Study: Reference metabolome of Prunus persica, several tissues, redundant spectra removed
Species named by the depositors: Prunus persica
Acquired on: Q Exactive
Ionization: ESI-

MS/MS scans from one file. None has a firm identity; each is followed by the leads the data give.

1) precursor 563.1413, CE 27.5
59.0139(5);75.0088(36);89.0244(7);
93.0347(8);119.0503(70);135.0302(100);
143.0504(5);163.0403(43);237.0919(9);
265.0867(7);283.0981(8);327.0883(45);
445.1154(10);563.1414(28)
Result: Formula candidates: C26H27O14- (score 0.83, explains 100%). Top candidate: [M-H]- of C26H28O14. Assuming C26H27O14-: fragments: 445.1154 C22H21O10-, 327.0883 C18H15O6-, 283.0981 C17H15O4-, 265.0867 C17H13O3-, 237.0919 C16H13O2-, 163.0403 C9H7O3-, 143.0504 C10H7O-, 135.0302 C4H7O5-, 119.0503 C8H7O-, 93.0347 C6H5O-, 89.0244 C3H5O3-, 75.0088 C2H3O3-, 59.0139 C2H3O2-.

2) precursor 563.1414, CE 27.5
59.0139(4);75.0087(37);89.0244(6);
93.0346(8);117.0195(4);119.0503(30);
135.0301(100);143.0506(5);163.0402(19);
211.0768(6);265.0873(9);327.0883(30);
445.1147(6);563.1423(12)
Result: Formula candidates: C26H27O14- (score 0.79, explains 100%). Top candidate: [M-H]- of C26H28O14. Assuming C26H27O14-: fragment formulas: 445.1147 C22H21O10-, 327.0883 C18H15O6-, 265.0873 C17H13O3-, 211.0768 C14H11O2-, 163.0402 C9H7O3-, 143.0506 C10H7O-, 135.0301 C4H7O5-, 119.0503 C8H7O-, 117.0195 C4H5O4-, 93.0346 C6H5O-, 89.0244 C3H5O3-, 75.0087 C2H3O3-, 59.0139 C2H3O2-.

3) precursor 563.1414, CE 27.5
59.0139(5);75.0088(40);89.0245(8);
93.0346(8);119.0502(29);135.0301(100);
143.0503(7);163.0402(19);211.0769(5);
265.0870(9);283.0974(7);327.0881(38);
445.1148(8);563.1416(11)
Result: Formula candidates: C26H27O14- (score 0.82, explains 94%). Top candidate: [M-H]- of C26H28O14. Assuming C26H27O14-: main product ions: 445.1148 C22H21O10-, 327.0881 C18H15O6-, 283.0974 C17H15O4-, 265.0870 C17H13O3-, 211.0769 C14H11O2-, 163.0402 C9H7O3-, 143.0503 C10H7O-, 135.0301 C4H7O5-, 119.0502 C8H7O-, 93.0346 C6H5O-, 89.0245 C3H5O3-, 75.0088 C2H3O3-, 59.0139 C2H3O2-.

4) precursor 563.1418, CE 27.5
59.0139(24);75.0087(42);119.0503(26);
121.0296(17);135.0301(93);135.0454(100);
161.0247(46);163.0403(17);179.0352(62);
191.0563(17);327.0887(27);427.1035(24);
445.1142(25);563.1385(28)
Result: Formula candidates: C26H27O14- (score 0.51, explains 96%). Top candidate: [M-H]- of C26H28O14. Assuming C26H27O14-: main product ions: 445.1142 C22H21O10-, 427.1035 C22H19O9-, 327.0887 C18H15O6-, 191.0563 C7H11O6-, 179.0352 C9H7O4-, 163.0403 C9H7O3-, 161.0247 C9H5O3-, 135.0454 C8H7O2-, 135.0301 C4H7O5-, 121.0296 C7H5O2-, 119.0503 C8H7O-, 75.0087 C2H3O3-, 59.0139 C2H3O2-.

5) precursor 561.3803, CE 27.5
59.0139(1);165.1285(9) C11H17O-;183.1391(100) C11H19O2-;
209.1187(4);227.1290(3);277.2175(69) C18H29O2-;
283.1561(1);301.1655(6) C15H25O6-;561.3796(14) C33H53O7- (precursor)
Result: Ion formula probably C33H53O7-.

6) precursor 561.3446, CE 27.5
59.0138(41) C2H3O2-;61.9884(13);87.0085(3);
121.0297(5) C7H5O2-;135.0303(4);162.9452(3);
191.1468(3);210.2543(3);471.3104(35) C29H43O5- (loss of C3H6O3);
483.3114(4);501.3229(100) C30H45O6- (loss of C2H4O2)
Result: Ion formula probably C32H49O8-. (p = 0.80)

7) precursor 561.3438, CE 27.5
59.0139(100) C2H3O2-;75.0087(1);209.1176(1);
319.1064(1);471.3132(6) C29H43O5- (loss of C3H6O3);501.3235(7) C30H45O6- (loss of C2H4O2);
515.3017(1);529.2724(1);561.3471(4) C32H49O8- (precursor)
Result: Ion formula probably C32H49O8-. (p = 0.80)

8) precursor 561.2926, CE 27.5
59.0139(78) C2H3O2-;71.0138(62) C3H3O2-;73.0294(14) C3H5O2-;
83.0140(12) C4H3O2-;85.0295(33) C4H5O2-;89.0244(24) C3H5O3-;
96.9601(46);101.0244(35) C4H5O3-;113.0247(24) C5H5O3-;
121.0296(33) C7H5O2-;135.0454(12) C8H7O2-;161.0247(16) C9H5O3-;
399.2386(17) C21H35O7-;561.2925(100) C27H45O12- (precursor)
Result: Likely formula C27H46O12 ([M-H]-, ion C27H45O12-). (p = 0.90)

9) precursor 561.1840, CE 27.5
59.0139(41) C2H3O2-;71.0138(22) C3H3O2-;75.0088(18) C2H3O3-;
85.0295(10) C4H5O2-;89.0246(11) C3H5O3-;93.0346(10) C6H5O-;
96.9601(100);129.0197(8) C5H5O4-;137.0245(9) C7H5O3-;
177.0406(29) C6H9O6-;191.0564(13) C7H11O6-;223.1343(8) C13H19O3-;
445.1723(40) C20H29O11-;561.1835(9) C24H33O15- (precursor)
Result: Ion formula probably C24H33O15-. (p = 0.54)

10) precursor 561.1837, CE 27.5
59.0139(76) C2H3O2-;71.0139(48) C3H3O2-;75.0088(34) C2H3O3-;
85.0296(28) C4H5O2-;87.0088(14) C3H3O3-;89.0245(18) C3H5O3-;
96.9602(14);99.0089(14) C4H3O3-;115.0038(14) C4H3O4-;
129.0196(15) C5H5O4-;177.0406(60) C6H9O6-;191.0563(20) C7H11O6-;
223.1343(18) C13H19O3-;445.1725(100) C20H29O11-
Result: Ion formula probably C24H33O15-. (p = 0.54)

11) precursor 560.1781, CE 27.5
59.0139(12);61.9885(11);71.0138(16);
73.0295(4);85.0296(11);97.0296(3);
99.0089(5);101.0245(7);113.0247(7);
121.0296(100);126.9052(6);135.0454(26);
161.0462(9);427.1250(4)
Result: Formula candidates: C27H30NO12- (score 0.59, explains 93%). Assuming C27H30NO12-: assigned ions: 161.0462 C6H9O5-, 135.0454 C8H7O2-, 121.0296 C7H5O2-, 113.0247 C5H5O3-, 101.0245 C4H5O3-, 99.0089 C4H3O3-, 85.0296 C4H5O2-, 71.0138 C3H3O2-, 59.0139 C2H3O2-.

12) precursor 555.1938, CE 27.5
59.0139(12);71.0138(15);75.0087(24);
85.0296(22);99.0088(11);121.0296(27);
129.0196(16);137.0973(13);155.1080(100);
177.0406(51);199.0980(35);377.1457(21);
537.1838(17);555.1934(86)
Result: Formula candidates: C22H35O16- (score 0.79, explains 100%); C23H31N4O12- (score 0.12, explains 100%). Assuming C22H35O16-: fragment formulas: 537.1838 C22H33O15-, 377.1457 C16H25O10-, 199.0980 C10H15O4-, 177.0406 C6H9O6-, 155.1080 C9H15O2-, 137.0973 C9H13O-, 129.0196 C5H5O4-, 121.0296 C7H5O2-, 99.0088 C4H3O3-, 85.0296 C4H5O2-, 75.0087 C2H3O3-, 71.0138 C3H3O2-, 59.0139 C2H3O2-. Precursor loses H2O to 537.1838.

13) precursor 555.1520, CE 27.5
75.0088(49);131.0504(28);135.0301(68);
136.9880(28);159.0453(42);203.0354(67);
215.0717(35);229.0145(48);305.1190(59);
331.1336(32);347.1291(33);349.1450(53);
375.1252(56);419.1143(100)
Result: Formula candidates: C28H27O12- (score 0.42, explains 96%). Small ions: 75.0088 C2H3O3-.

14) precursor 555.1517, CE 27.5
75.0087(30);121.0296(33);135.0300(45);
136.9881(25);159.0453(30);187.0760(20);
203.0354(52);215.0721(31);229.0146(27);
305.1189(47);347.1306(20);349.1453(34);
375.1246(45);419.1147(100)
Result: Formula candidates: C28H27O12- (score 0.53, explains 100%). Top candidate: [M-H]- of C28H28O12. Assuming C28H27O12-: main product ions: 419.1147 C24H19O7-, 375.1246 C23H19O5-, 349.1453 C22H21O4-, 347.1306 C22H19O4-, 305.1189 C20H17O3-, 215.0721 C13H11O3-, 203.0354 C11H7O4-, 187.0760 C12H11O2-, 159.0453 C10H7O2-, 135.0300 C4H7O5-, 121.0296 C7H5O2-, 75.0087 C2H3O3-.

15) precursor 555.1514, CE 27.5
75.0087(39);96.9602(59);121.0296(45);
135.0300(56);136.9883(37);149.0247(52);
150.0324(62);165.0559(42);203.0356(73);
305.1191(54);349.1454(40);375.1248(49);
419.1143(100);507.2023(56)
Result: Formula candidates: C28H27O12- (score 0.79, explains 89%). Top candidate: [M-H]- of C28H28O12. Assuming C28H27O12-: peaks explained: 419.1143 C24H19O7-, 375.1248 C23H19O5-, 349.1454 C22H21O4-, 305.1191 C20H17O3-, 203.0356 C11H7O4-, 165.0559 C9H9O3-, 149.0247 C8H5O3-, 135.0300 C4H7O5-, 121.0296 C7H5O2-, 75.0087 C2H3O3-.

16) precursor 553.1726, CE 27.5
61.9883(2);93.0346(45) C6H5O-;121.0296(100) C7H5O2-;
133.0296(2);134.0374(3);137.0245(42) C7H5O3-;
155.0352(7) C7H7O4-;173.0455(8) C7H9O5-;231.1026(2);
275.0924(2);295.0826(3);334.0692(3);
431.1367(2);553.1730(2) C29H29O11- (precursor)
Result: Ion formula probably C29H29O11-. (p = 0.79)

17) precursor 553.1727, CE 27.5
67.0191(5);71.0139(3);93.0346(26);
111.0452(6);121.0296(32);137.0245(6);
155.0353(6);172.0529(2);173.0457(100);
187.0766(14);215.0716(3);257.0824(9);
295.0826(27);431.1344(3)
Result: Formula candidates: C29H29O11- (score 0.27, explains 100%). Small ions: 155.0353 C7H7O4-, 111.0452 C6H7O2-, 93.0346 C6H5O-. Commonly read as 93.0346 (phenolate), though other structures fit.

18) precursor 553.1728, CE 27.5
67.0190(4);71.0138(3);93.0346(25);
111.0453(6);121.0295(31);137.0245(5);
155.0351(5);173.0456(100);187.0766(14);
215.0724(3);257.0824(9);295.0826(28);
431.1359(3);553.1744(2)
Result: Formula candidates: C29H29O11- (score 0.28, explains 97%). Small ions: 111.0453 C6H7O2-, 93.0346 C6H5O-. Commonly read as 93.0346 (phenolate), though other structures fit.

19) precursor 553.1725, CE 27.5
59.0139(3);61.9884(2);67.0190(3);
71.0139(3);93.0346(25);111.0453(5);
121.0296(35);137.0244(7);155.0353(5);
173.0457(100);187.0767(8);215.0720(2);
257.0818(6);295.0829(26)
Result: Formula candidates: C29H29O11- (score 0.51, explains 95%). Top candidate: [M-H]- of C29H30O11. Assuming C29H29O11-: fragment formulas: 295.0829 C14H15O7-, 257.0818 C15H13O4-, 187.0767 C12H11O2-, 173.0457 C7H9O5-, 155.0353 C7H7O4-, 137.0244 C7H5O3-, 121.0296 C7H5O2-, 111.0453 C6H7O2-, 93.0346 C6H5O-.

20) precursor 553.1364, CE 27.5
93.0346(13) C6H5O-;121.0296(20) C7H5O2-;125.0245(77) C6H5O3-;
151.0039(22);173.0608(13) C11H9O2-;178.9987(12);
198.0690(100) C13H10O2-•;215.0718(17) C13H11O3-;242.0587(32) C14H10O4-•;
243.0664(14) C14H11O4-;259.0614(90) C14H11O5-;283.0618(10) C16H11O5-;
287.0567(53) C15H11O6-;509.1461(34) C27H25O10- (loss of CO2)
Result: Ion formula probably C28H25O12-. (p = 0.79)

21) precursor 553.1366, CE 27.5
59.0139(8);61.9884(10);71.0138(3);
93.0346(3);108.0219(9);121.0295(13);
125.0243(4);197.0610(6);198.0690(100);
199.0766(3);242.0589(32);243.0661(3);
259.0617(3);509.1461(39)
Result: Formula candidates: C28H25O12- (score 0.34, explains 94%). Small ions: 59.0139 C2H3O2-.

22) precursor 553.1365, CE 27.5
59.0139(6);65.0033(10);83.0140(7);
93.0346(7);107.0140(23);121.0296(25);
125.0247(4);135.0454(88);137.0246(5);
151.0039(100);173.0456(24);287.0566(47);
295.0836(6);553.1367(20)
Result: Formula candidates: C28H25O12- (score 0.32, explains 95%). Small ions: 93.0346 C6H5O-, 83.0140 C4H3O2-, 59.0139 C2H3O2-.

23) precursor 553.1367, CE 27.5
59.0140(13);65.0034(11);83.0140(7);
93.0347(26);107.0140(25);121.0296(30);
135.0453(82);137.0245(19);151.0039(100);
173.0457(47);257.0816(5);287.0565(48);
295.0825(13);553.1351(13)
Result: Formula candidates: C28H25O12- (score 0.26, explains 95%). Small ions: 93.0347 C6H5O-, 83.0140 C4H3O2-, 59.0140 C2H3O2-. Commonly read as 93.0347 (phenolate), though other structures fit.

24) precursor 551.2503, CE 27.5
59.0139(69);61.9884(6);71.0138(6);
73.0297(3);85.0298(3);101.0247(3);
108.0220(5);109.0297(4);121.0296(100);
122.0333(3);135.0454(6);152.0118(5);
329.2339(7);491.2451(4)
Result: Formula candidates: C28H39O11- (score 0.88, explains 86%). Assuming C28H39O11-: main product ions: 329.2339 C18H33O5-, 135.0454 C8H7O2-, 121.0296 C7H5O2-, 71.0138 C3H3O2-, 59.0139 C2H3O2-.

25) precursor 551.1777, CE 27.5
59.0139(19) C2H3O2-;71.0141(4) C3H3O2-;75.0089(3);
85.0297(4);89.0246(2);93.0347(2);
101.0246(4);121.0296(100) C7H5O2-;135.0453(5) C8H7O2-;
137.0245(2);223.0975(2);327.2175(2);
429.1404(3);459.1875(3)
Result: Likely formula C26H32O13 ([M-H]-, ion C26H31O13-). (p = 0.87)

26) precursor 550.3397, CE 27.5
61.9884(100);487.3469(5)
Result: Ion formula probably C30H48NO8-. (p = 0.60)

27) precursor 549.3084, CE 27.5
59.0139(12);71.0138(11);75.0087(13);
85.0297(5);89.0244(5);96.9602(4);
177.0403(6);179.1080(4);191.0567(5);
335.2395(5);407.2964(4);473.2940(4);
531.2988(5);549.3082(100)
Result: Precursor loses H2O to 531.2988. Small ions: 89.0244 C3H5O3-, 85.0297 C4H5O2-, 75.0087 C2H3O3-, 71.0138 C3H3O2-, 59.0139 C2H3O2-. Commonly read as 89.0244 (lactate), though other structures fit.

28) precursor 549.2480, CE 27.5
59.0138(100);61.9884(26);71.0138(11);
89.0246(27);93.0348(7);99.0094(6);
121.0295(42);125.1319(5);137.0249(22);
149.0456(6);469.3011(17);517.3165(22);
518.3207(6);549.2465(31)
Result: Formula candidates: C24H41N2O10S- (score 0.13, explains 69%). Small ions: 99.0094 C4H3O3-, 93.0348 C6H5O-, 89.0246 C3H5O3-, 71.0138 C3H3O2-, 59.0138 C2H3O2-. Commonly read as 89.0246 (lactate), though other structures fit.

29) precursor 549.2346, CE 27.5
57.0345(5) C3H5O-;59.0139(50) C2H3O2-;61.9884(13);
71.0139(8) C3H3O2-;93.0345(22) C6H5O-;111.0454(5) C6H7O2-;
121.0295(100) C7H5O2-;135.0452(38) C8H7O2-;137.0245(7) C7H5O3-;
163.0404(5) C9H7O3-;173.0456(63) C7H9O5-;213.1494(12) C12H21O3-;
387.2036(24) C19H31O8-;489.2140(5) C26H33O9- (loss of C2H4O2)
Result: Ion formula probably C28H37O11-. (p = 0.68)
